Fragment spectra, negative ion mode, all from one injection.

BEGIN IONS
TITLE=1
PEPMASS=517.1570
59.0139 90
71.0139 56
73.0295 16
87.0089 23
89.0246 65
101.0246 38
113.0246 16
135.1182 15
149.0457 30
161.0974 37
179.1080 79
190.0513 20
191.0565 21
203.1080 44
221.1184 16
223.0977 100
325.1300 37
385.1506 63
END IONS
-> Fragments: 385.1506 C18H25O9-, 223.0977 C12H15O4-, 179.1080 C11H15O2-, 89.0246 C3H5O3-, 71.0139 C3H3O2-, 59.0139 C2H3O2-. Tentative composition C22H29O14-. (p = 0.83). CE 27.5.

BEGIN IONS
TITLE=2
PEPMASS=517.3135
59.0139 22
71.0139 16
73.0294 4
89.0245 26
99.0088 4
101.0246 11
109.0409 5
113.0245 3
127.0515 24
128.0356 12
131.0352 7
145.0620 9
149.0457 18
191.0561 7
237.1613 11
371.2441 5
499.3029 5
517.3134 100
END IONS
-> Candidate ion formulas, none certain: C25H45N2O9- 0.79. The first would be C25H46N2O9 as [M-H]-. If C25H45N2O9-: fragment formulas: 149.0457 C5H9O5-, 127.0515 C5H7N2O2-, 89.0245 C3H5O3-, 59.0139 C2H3O2-. Losses from the precursor: H2O to 499.3029. CE 27.5.

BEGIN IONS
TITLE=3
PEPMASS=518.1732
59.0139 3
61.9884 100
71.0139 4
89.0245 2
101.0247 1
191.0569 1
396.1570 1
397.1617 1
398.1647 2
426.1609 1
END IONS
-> Candidate ion formulas, none certain: C29H29NO6P- 0.48. CE 27.5.

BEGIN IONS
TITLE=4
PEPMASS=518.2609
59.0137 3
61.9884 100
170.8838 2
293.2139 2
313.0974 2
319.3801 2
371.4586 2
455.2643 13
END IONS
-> Candidate ion formulas, none certain: C24H40NO11- 0.86. CE 27.5.

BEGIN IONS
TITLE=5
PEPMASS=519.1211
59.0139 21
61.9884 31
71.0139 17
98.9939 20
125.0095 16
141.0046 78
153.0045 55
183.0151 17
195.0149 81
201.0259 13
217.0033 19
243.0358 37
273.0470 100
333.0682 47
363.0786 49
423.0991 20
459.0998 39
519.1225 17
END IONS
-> Losses from the precursor: C2H4O2 to 459.0998, C12H20O10 to 195.0149. Fragments with one fitting formula: 71.0139 C3H3O2-, 59.0139 C2H3O2-. CE 27.5.

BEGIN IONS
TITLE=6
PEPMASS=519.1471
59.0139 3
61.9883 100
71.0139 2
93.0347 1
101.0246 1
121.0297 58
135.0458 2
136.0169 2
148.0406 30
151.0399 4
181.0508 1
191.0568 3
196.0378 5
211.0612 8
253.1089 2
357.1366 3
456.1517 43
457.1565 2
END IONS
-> Candidate ion formulas, none certain: C20H27N2O14- 0.76; C21H31N2O9S2- 0.21. CE 27.5.

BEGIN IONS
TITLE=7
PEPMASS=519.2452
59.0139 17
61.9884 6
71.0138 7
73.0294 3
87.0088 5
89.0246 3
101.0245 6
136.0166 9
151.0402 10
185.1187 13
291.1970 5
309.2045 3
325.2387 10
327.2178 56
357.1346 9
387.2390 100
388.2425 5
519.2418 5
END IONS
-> Assigned ions: 387.2390 C20H35O7-, 327.2178 C18H31O5-, 185.1187 C10H17O3-, 59.0139 C2H3O2-. Tentative composition C24H39O12-. (p = 0.61). CE 27.5.

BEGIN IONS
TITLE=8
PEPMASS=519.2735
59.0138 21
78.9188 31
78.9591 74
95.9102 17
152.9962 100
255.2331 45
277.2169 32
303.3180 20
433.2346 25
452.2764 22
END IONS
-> Candidate ion formulas, none certain: C25H44O9P- 0.74. The first would be C25H45O9P as [M-H]-. Fragments with one fitting formula: 59.0138 C2H3O2-. CE 27.5.

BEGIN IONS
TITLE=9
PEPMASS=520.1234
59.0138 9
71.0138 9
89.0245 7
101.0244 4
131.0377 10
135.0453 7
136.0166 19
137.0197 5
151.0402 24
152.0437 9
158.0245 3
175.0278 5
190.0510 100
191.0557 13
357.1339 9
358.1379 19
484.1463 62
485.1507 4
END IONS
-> Losses from the precursor: HCl to 484.1463. Fragments with one fitting formula: 89.0245 C3H5O3-, 71.0138 C3H3O2-, 59.0138 C2H3O2-. CE 27.5.

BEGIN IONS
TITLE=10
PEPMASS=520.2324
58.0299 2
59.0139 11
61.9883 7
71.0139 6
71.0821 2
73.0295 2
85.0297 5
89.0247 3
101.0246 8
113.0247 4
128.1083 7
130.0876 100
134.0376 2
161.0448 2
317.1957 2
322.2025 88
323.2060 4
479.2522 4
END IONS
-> Candidate ion formulas, none certain: C22H38N3O9S- 0.10. Fragments with one fitting formula: 130.0876 C6H12NO2-, 101.0246 C4H5O3-, 59.0139 C2H3O2-. CE 27.5.

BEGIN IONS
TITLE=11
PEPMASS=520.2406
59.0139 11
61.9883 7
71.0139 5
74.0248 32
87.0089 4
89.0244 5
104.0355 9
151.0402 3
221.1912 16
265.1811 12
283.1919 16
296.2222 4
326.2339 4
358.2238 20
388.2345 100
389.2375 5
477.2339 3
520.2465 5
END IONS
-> Candidate ion formulas, none certain: C23H38NO12- 0.87. Fragments with one fitting formula: 104.0355 C3H6NO3-, 74.0248 C2H4NO2-, 59.0139 C2H3O2-. Possible markers: 74.0248 (glycinate). CE 27.5.

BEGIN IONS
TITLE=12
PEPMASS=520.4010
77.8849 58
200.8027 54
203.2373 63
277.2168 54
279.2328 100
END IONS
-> Tentative composition C31H54NO5-. Much of the strong signal is not assigned to this ion. CE 27.5.

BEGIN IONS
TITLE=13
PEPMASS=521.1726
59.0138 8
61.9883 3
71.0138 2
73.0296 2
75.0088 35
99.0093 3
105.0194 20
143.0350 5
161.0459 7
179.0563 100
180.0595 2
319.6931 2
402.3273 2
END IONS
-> Main product ions: 179.0563 C6H11O6-, 105.0194 C3H5O4-, 75.0088 C2H3O3-, 59.0138 C2H3O2-. Tentative composition C18H33O17-. (p = 0.67). CE 27.5.

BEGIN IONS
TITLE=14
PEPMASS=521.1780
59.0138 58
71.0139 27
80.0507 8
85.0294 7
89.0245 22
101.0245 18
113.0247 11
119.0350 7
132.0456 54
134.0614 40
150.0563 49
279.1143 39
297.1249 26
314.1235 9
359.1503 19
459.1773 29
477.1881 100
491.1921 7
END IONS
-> Candidate ion formulas, none certain: C24H29N2O11- 0.84. The first would be C24H30N2O11 as [M-H]-. Losses from the precursor: CO2 to 477.1881. Fragments with one fitting formula: 89.0245 C3H5O3-, 71.0139 C3H3O2-, 59.0138 C2H3O2-. Possible markers: 89.0245 (lactate). CE 27.5.

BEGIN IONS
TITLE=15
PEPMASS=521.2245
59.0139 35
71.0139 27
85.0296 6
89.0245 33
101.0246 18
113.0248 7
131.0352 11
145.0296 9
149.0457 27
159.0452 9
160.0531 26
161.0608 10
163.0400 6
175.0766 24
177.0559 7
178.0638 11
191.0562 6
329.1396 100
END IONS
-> Tentative composition C23H37O13-. (p = 0.78). CE 27.5.

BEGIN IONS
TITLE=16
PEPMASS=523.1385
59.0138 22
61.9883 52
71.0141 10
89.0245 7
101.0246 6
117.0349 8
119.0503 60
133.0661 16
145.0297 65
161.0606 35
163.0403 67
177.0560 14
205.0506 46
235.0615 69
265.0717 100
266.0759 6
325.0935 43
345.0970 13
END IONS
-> Tentative composition C25H28ClO10-. (p = 0.57). CE 27.5.

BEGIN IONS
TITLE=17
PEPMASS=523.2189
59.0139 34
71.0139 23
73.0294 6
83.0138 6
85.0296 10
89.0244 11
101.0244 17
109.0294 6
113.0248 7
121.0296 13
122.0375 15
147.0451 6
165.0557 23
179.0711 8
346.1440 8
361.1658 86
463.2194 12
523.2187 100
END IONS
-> Tentatively Secoisolariciresinol monoglucoside, COc1cc(CC(CO)C(COC2OC(CO)C(O)C(O)C2O)Cc2ccc(O)c(OC)c2)ccc1O or a related isomer (C26H36O11, [M-H]-). Class: Lignan glycosides. (p = 0.56). CE 27.5.
Structure candidates for C26H36O11 [M-H]-, most likely first: Secoisolariciresinol monoglucoside, COc1cc(CC(CO)C(COC2OC(CO)C(O)C(O)C2O)Cc2ccc(O)c(OC)c2)ccc1O, p=56% | other, p=44%

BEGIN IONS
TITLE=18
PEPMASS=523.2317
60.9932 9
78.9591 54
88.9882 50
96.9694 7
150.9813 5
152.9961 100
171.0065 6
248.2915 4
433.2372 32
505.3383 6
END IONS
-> Assigned ions: 433.2372 C21H38O7P-, 152.9961 C3H6O5P-, 96.9694 H2O4P-, 88.9882 C2HO4-, 78.9591 O3P-, 60.9932 CHO3-. Tentative composition C23H40O11P-. (p = 0.58). CE 27.5.

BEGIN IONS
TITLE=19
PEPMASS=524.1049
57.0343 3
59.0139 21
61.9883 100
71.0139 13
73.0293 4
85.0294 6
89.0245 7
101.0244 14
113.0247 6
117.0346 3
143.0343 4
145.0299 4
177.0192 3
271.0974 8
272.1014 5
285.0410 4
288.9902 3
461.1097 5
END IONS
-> Fragments with one fitting formula: 101.0244 C4H5O3-, 71.0139 C3H3O2-, 59.0139 C2H3O2-. CE 27.5.

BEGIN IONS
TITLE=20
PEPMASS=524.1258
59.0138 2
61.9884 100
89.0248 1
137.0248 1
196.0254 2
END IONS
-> Candidate ion formulas, none certain: C19H26NO16- 0.73; C30H23NO6P- 0.19. CE 27.5.

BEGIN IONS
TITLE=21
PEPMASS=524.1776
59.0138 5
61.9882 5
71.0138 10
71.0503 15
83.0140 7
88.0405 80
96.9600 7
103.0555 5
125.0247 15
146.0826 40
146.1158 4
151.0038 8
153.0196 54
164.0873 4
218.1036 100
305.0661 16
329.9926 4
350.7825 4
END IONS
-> Candidate ion formulas, none certain: C24H30NO12- 0.88; C25H34NO7S2- 0.11. The first would be C24H31NO12 as [M-H]-. If C24H30NO12-: peaks explained: 218.1036 C9H16NO5-, 153.0196 C7H5O4-, 88.0405 C3H6NO2-. CE 27.5.

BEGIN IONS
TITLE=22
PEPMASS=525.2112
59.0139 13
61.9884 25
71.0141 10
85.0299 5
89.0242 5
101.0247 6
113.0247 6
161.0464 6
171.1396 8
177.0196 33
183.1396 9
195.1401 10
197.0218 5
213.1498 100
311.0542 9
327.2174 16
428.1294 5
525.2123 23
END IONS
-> Fragments with one fitting formula: 171.1396 C10H19O2-, 71.0141 C3H3O2-, 59.0139 C2H3O2-. CE 27.5.

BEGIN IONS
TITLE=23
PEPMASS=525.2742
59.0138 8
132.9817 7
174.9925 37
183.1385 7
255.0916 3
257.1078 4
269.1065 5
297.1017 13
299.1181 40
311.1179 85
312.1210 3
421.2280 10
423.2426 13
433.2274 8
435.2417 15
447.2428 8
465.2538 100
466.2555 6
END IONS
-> Losses from the precursor: C2H4O2 to 465.2538. Fragments with one fitting formula: 59.0138 C2H3O2-. CE 27.5.

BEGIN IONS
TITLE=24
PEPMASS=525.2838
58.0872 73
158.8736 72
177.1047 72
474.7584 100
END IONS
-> Tentative composition C24H46O10P-. Much of the strong signal is not assigned to this ion. CE 27.5.

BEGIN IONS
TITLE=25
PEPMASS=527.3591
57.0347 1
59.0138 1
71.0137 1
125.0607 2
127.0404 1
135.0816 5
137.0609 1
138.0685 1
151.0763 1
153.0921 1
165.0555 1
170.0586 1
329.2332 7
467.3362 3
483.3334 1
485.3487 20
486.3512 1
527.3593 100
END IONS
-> Assigned ions: 485.3487 C27H49O7-, 329.2332 C18H33O5-, 135.0816 C9H11O-. Tentative composition C29H51O8-. (p = 0.83). CE 27.5.

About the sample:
Species named by the depositors: Clematis chinensis
Instrument: Q Exactive
Dataset: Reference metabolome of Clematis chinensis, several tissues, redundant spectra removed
